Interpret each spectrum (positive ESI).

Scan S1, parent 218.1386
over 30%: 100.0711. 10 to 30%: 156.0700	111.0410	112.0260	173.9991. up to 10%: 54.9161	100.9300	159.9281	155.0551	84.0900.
Best ion formula, uncertain: C10H20NO4+. Some main peaks are unassigned, so the spectrum may be mixed. Elutes at 37.4 min.

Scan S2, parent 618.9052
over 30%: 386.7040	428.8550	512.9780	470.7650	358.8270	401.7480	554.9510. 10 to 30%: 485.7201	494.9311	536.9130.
Reads as inorganic or metal-containing ion. (p = 0.65). Elutes at 37.4 min.

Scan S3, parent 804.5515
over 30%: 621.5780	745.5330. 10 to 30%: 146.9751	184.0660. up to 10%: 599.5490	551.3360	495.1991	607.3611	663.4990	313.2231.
The ion is C44H80NNaO8P+. This scan alone may not settle the call. Elutes at 37.4 min.

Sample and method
Species: Homo sapiens
Acquired on: Orbitrap Eclipse
Run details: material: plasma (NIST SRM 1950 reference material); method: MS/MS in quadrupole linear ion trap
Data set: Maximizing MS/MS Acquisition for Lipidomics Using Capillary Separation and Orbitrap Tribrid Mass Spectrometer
